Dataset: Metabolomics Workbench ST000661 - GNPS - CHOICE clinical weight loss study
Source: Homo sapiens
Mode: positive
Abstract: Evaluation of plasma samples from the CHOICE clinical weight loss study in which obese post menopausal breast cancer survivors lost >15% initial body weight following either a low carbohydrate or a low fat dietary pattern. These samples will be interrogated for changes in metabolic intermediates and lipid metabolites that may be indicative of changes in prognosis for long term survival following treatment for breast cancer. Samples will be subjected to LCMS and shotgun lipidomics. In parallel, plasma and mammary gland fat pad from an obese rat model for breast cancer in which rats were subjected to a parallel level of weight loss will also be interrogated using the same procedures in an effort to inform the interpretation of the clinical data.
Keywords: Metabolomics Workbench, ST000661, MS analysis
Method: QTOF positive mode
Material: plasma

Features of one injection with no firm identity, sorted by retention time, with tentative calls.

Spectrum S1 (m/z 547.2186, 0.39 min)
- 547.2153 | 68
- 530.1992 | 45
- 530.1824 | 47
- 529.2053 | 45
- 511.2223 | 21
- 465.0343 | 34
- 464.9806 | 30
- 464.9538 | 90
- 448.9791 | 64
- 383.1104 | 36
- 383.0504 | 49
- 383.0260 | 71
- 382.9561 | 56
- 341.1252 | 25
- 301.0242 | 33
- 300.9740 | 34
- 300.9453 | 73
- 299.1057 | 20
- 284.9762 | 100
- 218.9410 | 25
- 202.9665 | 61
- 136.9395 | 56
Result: Best ion formula, uncertain: C29H31N4O7+. A better scan would help confirm this.

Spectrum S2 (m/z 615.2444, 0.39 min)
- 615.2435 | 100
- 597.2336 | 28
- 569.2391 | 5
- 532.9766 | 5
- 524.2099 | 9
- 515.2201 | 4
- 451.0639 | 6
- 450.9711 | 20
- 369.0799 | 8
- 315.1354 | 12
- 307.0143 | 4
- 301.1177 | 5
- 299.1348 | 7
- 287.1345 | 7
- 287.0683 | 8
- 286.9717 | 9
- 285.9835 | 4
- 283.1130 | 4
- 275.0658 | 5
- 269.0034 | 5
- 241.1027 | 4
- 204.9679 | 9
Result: C33H35N4O8+; most likely C33H34N4O8 as [M+H]+. No structure assigned.
Annotated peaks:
  269.0034 C9H5N2O8+
  275.0658 C13H11N2O5+
  287.0683 C17H9N3O2+•
  287.1345 C11H19N4O5+
  299.1348 C12H19N4O5+
  301.1177 C16H17N2O4+
  315.1354 C17H19N2O4+
  515.2201 C30H31N2O6+
  524.2099 C32H30NO6+
  569.2391 C32H33N4O6+
  597.2336 C33H33N4O7+
  615.2435 C33H35N4O8+ precursor
Candidates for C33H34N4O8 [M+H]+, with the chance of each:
  COc1cc(-c2ccc(N3CCCN(c4ccc(-c5cc(OC)c(C(=O)O)c(OC)c5)cn4)CC3)nc2)cc(OC)c1C(=O)O, p=0.19
  not listed, p=0.81

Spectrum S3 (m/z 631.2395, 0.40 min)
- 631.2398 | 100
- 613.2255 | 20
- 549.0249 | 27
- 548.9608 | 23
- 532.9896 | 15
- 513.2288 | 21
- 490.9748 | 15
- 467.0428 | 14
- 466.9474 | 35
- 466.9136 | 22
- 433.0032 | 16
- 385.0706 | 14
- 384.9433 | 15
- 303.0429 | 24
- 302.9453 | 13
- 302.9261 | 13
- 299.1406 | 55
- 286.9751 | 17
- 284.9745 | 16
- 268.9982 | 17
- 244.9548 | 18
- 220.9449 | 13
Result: Best ion formula, uncertain: C33H35N4O9+. Another ion of the same compound would help confirm this.

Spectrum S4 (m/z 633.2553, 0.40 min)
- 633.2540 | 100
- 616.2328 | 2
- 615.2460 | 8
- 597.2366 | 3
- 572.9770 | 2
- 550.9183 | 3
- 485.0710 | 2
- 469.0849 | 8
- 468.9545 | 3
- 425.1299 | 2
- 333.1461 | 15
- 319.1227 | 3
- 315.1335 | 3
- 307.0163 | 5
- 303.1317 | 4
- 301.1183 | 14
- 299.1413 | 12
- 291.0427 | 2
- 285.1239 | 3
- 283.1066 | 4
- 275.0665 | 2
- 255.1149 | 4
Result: C33H37N4O9+; most likely C33H36N4O9 as [M+H]+. No structure assigned.
Annotated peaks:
  275.0665 C13H11N2O5+
  283.1066 C13H17NO6+•
  285.1239 C16H17N2O3+
  299.1413 C20H17N3+•
  301.1183 C16H17N2O4+
  315.1335 C17H19N2O4+
  319.1227 C23H15N2+
  333.1461 C17H21N2O5+
  425.1299 C17H21N4O9+
  597.2366 C33H33N4O7+
  615.2460 C33H35N4O8+
  616.2328 C33H34N3O9+
  633.2540 C33H37N4O9+ precursor

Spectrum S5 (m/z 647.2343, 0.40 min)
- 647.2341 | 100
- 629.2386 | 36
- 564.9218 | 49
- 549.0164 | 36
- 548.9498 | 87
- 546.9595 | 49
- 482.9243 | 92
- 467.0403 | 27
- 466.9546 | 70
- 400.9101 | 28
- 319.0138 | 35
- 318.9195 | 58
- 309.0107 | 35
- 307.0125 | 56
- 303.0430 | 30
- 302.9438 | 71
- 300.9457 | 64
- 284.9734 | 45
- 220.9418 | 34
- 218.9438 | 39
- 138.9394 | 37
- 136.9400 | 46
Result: Best ion formula, uncertain: C30H40NaO14+. A better scan would help confirm this.

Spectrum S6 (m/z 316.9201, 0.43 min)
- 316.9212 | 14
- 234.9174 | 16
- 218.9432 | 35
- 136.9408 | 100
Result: Likely salt cluster ion: C4H9O8PNaK2+.

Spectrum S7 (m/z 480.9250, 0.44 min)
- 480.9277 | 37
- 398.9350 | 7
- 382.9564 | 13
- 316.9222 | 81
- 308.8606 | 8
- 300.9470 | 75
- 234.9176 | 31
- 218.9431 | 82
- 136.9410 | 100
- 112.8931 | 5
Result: Likely inorganic or metal-containing ion.

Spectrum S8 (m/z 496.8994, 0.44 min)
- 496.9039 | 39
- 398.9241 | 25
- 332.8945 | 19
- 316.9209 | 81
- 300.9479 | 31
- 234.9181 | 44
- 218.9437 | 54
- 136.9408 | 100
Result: Likely inorganic or metal-containing ion.

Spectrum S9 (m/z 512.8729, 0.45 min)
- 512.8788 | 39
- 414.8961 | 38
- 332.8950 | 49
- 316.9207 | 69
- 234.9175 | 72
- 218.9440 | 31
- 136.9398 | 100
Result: Likely inorganic or metal-containing ion.

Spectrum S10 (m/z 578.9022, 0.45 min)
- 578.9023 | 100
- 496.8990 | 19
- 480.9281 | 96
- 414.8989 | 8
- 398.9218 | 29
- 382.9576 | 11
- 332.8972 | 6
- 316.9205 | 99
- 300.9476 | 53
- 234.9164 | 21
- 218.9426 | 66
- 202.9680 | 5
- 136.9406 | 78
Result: Likely inorganic or metal-containing ion.

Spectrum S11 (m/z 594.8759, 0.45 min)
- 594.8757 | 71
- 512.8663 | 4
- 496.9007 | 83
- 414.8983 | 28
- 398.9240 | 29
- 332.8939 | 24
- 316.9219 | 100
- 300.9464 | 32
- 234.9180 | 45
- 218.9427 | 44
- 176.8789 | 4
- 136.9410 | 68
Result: Likely inorganic or metal-containing ion.

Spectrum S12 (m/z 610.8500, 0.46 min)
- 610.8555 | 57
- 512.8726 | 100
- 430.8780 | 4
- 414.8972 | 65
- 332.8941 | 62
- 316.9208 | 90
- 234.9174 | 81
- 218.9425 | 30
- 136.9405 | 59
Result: Likely inorganic or metal-containing ion.

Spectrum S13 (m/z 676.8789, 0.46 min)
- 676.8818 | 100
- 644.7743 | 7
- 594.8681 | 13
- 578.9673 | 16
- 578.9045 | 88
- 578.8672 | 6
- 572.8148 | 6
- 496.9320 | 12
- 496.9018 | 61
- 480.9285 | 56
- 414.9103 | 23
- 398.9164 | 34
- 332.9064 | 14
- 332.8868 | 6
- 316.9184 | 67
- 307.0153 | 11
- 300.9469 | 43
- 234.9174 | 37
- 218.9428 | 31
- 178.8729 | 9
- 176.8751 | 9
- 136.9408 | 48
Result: Likely inorganic or metal-containing ion.

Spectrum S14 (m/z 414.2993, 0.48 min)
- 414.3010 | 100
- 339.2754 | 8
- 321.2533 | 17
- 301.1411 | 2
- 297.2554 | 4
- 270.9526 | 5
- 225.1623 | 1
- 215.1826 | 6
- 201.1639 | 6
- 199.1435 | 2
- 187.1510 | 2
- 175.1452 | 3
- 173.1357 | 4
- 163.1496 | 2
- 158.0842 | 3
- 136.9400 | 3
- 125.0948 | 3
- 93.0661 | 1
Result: Best ion formula, uncertain: C26H40NO3+.

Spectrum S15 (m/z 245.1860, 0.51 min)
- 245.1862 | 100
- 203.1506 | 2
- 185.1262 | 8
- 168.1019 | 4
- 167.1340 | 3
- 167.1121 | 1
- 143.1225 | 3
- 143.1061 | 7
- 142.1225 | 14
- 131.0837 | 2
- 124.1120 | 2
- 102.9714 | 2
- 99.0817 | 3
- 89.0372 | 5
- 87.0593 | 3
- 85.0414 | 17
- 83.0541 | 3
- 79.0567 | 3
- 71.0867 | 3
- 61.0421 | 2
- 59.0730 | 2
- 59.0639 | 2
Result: Best ion formula, uncertain: C12H25N2O3+.

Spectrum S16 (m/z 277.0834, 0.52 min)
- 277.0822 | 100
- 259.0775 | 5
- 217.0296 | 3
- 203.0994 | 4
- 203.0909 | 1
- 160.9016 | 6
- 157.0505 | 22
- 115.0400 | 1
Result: Formula candidates: C11H18O6P+ (score 0.28, explains 45%). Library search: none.

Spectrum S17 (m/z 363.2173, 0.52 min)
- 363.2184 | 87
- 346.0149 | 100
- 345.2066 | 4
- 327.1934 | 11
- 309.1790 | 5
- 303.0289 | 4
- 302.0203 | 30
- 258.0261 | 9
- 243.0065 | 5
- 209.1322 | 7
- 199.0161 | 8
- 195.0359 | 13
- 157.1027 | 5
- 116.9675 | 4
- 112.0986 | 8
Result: Best ion formula, uncertain: C21H31O5+. A better scan would help confirm this. Some main peaks are unassigned, so the spectrum may be mixed.

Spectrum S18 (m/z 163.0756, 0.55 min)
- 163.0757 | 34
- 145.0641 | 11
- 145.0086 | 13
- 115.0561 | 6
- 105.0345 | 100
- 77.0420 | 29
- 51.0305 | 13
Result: C10H11O2+; most likely C10H10O2 as [M+H]+. No structure assigned. A better scan would help confirm this.
Annotated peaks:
  105.0345 C7H5O+
  163.0757 C10H11O2+ precursor
Candidates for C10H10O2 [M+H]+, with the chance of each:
  Benzoylacetone, CC(=O)CC(=O)c1ccccc1, p=0.36
  6-(furan-2-yl)hex-5-yn-2-one, CC(=O)CCC#Cc1ccco1, p=0.10
  5-ethoxy-2-benzofuran, CCOc1ccc2cocc2c1, p=0.06
  Allyl benzoate, C=CCOC(=O)c1ccccc1, p=0.04
  not listed, p=0.44

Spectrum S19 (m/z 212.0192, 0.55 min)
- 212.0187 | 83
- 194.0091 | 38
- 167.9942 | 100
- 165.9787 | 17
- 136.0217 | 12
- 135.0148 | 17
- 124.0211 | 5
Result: Losses from the precursor: H2O to 194.0091, C2H6O to 165.9787. Formula candidates: C9H10NOS2+ (score 0.77, explains 80%). Top candidate: [M+H]+ of C9H9NOS2. Assuming C9H10NOS2+: assigned ions: 194.0091 C9H8NS2+, 167.9942 C7H6NS2+, 165.9787 C7H4NS2+, 136.0217 C7H6NS+, 124.0211 C6H6NS+. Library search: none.

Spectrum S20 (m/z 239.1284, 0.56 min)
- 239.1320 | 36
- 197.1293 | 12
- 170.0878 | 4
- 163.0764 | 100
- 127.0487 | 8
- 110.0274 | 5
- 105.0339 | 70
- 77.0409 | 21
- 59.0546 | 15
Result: C13H19O4+; most likely C13H18O4 as [M+H]+. No structure assigned. Class: Benzene and substituted derivatives. A better scan would help confirm this.
Annotated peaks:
  105.0339 C7H5O+
  163.0764 C10H11O2+
Candidates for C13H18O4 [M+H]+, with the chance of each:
  1-(2-hydroxypropoxy)propan-2-yl benzoate, CC(O)COCC(C)OC(=O)c1ccccc1, p=0.14
  1-(1-hydroxypropan-2-yloxy)propan-2-yl benzoate, CC(CO)OCC(C)OC(=O)c1ccccc1, p=0.04
  not listed, p=0.82

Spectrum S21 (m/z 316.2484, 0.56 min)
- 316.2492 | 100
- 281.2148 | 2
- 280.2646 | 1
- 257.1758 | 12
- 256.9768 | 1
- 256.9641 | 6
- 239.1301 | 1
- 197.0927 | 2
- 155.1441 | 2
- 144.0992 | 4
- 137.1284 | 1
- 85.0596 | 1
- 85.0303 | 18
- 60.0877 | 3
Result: Ion formula C17H34NO4+; adduct and structure open.

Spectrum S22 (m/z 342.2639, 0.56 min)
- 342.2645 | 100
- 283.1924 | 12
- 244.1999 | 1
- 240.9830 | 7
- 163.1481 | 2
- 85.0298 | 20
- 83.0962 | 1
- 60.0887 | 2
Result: Best ion formula, uncertain: C19H36NO4+. This spectrum alone may not be enough to confirm it.
